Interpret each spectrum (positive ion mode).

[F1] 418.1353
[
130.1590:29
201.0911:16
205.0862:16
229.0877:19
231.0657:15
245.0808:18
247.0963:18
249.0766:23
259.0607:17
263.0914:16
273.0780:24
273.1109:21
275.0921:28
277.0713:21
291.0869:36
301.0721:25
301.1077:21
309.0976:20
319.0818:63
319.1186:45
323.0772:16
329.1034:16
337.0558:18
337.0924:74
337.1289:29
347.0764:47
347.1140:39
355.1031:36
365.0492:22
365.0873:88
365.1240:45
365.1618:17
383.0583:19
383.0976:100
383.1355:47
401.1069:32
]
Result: Best ion formula, uncertain: C17H24NO11+. Confidence 0.85. Observed at 2.8 min.
Peaks:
- m/z 201.0911 C13H13O2+
- m/z 205.0862 C12H13O3+
- m/z 245.0808 C14H13O4+
- m/z 247.0963 C14H15O4+
- m/z 249.0766 C13H13O5+
- m/z 259.0607 C14H11O5+
- m/z 263.0914 C14H15O5+
- m/z 273.1109 C16H17O4+
- m/z 275.0921 C15H15O5+
- m/z 277.0713 C14H13O6+
- m/z 291.0869 C15H15O6+
- m/z 301.0721 C16H13O6+
- m/z 309.0976 C15H17O7+
- m/z 319.0818 C16H15O7+
- m/z 323.0772 C15H15O8+
- m/z 337.0558 C15H13O9+
- m/z 337.0924 C16H17O8+
- m/z 347.0764 C17H15O8+
- m/z 355.1031 C16H19O9+
- m/z 365.0873 C17H17O9+
- m/z 383.0976 C17H19O10+
- m/z 401.1069 C17H21O11+

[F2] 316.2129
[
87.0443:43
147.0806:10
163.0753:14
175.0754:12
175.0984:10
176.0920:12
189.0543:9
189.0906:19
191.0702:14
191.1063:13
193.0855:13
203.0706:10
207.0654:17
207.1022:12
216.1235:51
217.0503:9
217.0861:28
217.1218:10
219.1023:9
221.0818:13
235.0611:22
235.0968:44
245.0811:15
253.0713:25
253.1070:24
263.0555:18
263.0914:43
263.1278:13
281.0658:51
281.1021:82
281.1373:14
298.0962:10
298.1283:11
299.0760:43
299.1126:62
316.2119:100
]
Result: Best ion formula, uncertain: C16H30NO5+. A better scan would help confirm this. Much of the strong signal is not assigned to this ion. Observed at 2.9 min.

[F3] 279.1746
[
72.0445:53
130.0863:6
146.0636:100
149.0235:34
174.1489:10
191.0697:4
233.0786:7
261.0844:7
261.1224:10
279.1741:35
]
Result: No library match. Ranked ion formulas (unconfirmed): C12H27N2O3S+ 0.25. Fragments with one fitting formula: 72.0445 C3H6NO+. Observed at 2.9 min.

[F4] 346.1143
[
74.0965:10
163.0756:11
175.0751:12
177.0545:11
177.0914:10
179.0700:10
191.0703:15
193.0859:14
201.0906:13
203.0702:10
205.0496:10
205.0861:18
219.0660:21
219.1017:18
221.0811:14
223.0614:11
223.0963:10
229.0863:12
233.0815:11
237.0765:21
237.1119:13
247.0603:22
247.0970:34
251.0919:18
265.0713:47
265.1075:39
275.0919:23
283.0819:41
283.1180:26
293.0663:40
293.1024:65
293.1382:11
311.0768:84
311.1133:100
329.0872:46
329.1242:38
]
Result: C14H20NO9+; most likely C14H16O9 as [M+NH4]+. No structure assigned. Confidence 0.98. Observed at 2.9 min.
Peaks:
- m/z 163.0756 C10H11O2+
- m/z 175.0751 C11H11O2+
- m/z 177.0545 C10H9O3+
- m/z 177.0914 C11H13O2+
- m/z 179.0700 C10H11O3+
- m/z 191.0703 C11H11O3+
- m/z 193.0859 C11H13O3+
- m/z 201.0906 C13H13O2+
- m/z 203.0702 C12H11O3+
- m/z 205.0496 C11H9O4+
- m/z 205.0861 C12H13O3+
- m/z 219.0660 C12H11O4+
- m/z 219.1017 C13H15O3+
- m/z 221.0811 C12H13O4+
- m/z 223.0614 C11H11O5+
- m/z 223.0963 C12H15O4+
- m/z 233.0815 C13H13O4+
- m/z 237.0765 C12H13O5+
- m/z 237.1119 C13H17O4+
- m/z 247.0603 C13H11O5+
- m/z 251.0919 C13H15O5+
- m/z 265.0713 C13H13O6+
- m/z 283.0819 C13H15O7+
- m/z 293.0663 C14H13O7+
- m/z 311.0768 C14H15O8+
- m/z 329.0872 C14H17O9+

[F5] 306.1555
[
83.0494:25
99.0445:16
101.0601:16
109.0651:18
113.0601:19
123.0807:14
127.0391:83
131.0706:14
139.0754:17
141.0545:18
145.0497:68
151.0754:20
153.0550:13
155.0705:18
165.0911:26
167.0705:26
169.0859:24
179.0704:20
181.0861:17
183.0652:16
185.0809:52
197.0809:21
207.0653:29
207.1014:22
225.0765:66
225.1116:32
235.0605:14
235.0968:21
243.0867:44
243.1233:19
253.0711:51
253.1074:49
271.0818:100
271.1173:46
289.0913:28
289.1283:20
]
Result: C13H24NO7+; most likely C13H20O7 as [M+NH4]+. No structure assigned. Confidence 0.90. Observed at 2.9 min.
Peaks:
- m/z 83.0494 C5H7O+
- m/z 99.0445 C5H7O2+
- m/z 101.0601 C5H9O2+
- m/z 109.0651 C7H9O+
- m/z 113.0601 C6H9O2+
- m/z 123.0807 C8H11O+
- m/z 127.0391 C6H7O3+
- m/z 131.0706 C6H11O3+
- m/z 139.0754 C8H11O2+
- m/z 141.0545 C7H9O3+
- m/z 145.0497 C6H9O4+
- m/z 151.0754 C9H11O2+
- m/z 153.0550 C8H9O3+
- m/z 155.0705 C8H11O3+
- m/z 165.0911 C10H13O2+
- m/z 167.0705 C9H11O3+
- m/z 169.0859 C9H13O3+
- m/z 179.0704 C10H11O3+
- m/z 181.0861 C10H13O3+
- m/z 185.0809 C9H13O4+
- m/z 197.0809 C10H13O4+
- m/z 207.0653 C11H11O4+
- m/z 207.1014 C12H15O3+
- m/z 225.0765 C11H13O5+
- m/z 225.1116 C12H17O4+
- m/z 235.0968 C13H15O4+
- m/z 243.0867 C11H15O6+
- m/z 243.1233 C12H19O5+
- m/z 253.1074 C13H17O5+
- m/z 271.1173 C13H19O6+
- m/z 289.1283 C13H21O7+

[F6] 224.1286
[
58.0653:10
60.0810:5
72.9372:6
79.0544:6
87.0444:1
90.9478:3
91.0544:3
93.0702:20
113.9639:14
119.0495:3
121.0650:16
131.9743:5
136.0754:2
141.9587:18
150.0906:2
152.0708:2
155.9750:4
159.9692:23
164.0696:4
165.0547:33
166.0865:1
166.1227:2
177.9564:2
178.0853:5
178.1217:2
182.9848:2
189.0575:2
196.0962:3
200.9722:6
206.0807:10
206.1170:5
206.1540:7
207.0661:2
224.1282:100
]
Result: Ion formula C12H18NO3+; adduct and structure open. Observed at 3.0 min.

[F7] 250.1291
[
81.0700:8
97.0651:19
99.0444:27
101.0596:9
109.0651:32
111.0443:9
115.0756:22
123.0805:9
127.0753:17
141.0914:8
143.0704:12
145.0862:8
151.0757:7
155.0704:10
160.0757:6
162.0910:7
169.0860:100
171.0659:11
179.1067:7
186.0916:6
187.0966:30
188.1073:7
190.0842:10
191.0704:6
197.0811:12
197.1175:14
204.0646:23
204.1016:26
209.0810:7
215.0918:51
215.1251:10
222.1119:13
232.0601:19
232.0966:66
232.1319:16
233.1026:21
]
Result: C10H20NO6+; most likely C10H16O6 as [M+NH4]+. No structure assigned. A better scan would help confirm this. Confidence 0.89. Observed at 3.0 min.
Peaks:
- m/z 81.0700 C6H9+
- m/z 97.0651 C6H9O+
- m/z 99.0444 C5H7O2+
- m/z 101.0596 C5H9O2+
- m/z 109.0651 C7H9O+
- m/z 111.0443 C6H7O2+
- m/z 115.0756 C6H11O2+
- m/z 123.0805 C8H11O+
- m/z 127.0753 C7H11O2+
- m/z 141.0914 C8H13O2+
- m/z 143.0704 C7H11O3+
- m/z 145.0862 C7H13O3+
- m/z 151.0757 C9H11O2+
- m/z 155.0704 C8H11O3+
- m/z 160.0757 C10H10NO+
- m/z 169.0860 C9H13O3+
- m/z 171.0659 C8H11O4+
- m/z 187.0966 C9H15O4+
- m/z 197.0811 C10H13O4+
- m/z 215.0918 C10H15O5+

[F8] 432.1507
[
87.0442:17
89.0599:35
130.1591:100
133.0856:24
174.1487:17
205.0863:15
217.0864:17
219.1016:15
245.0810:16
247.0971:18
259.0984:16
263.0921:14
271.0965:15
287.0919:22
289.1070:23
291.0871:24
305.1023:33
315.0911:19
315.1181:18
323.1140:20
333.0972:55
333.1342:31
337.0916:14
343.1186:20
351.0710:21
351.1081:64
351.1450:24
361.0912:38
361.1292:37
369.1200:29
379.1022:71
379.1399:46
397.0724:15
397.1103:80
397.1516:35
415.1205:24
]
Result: Best ion formula, uncertain: C19H22N5O7+. Confidence 0.53. Observed at 3.1 min.
Peaks:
- m/z 87.0442 C4H7O2+
- m/z 89.0599 C4H9O2+
- m/z 133.0856 C6H13O3+
- m/z 205.0863 C12H13O3+
- m/z 217.0864 C13H13O3+
- m/z 219.1016 C13H15O3+
- m/z 245.0810 C14H13O4+
- m/z 259.0984 C16H11N4+
- m/z 271.0965 C16H15O4+
- m/z 289.1070 C16H17O5+
- m/z 315.1181 C13H19N2O7+
- m/z 343.1186 C17H17N3O5+•
- m/z 351.0710 C17H11N4O5+
- m/z 351.1081 C18H15N4O4+
- m/z 361.0912 C16H15N3O7+•
- m/z 369.1200 C18H17N4O5+
- m/z 379.1022 C19H15N4O5+
- m/z 379.1399 C17H21N3O7+•

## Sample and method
Species named by the depositors: Cyanobacteria
Instrument: Q Exactive
Study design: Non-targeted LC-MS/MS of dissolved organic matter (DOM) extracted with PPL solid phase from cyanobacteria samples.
Preparation in this study: DOM extracted on PPL solid-phase cartridges; LC-MS/MS on a Q Exactive.
Material: dissolved organic matter PPL extract
Extract: PPL solid phase extraction
Study: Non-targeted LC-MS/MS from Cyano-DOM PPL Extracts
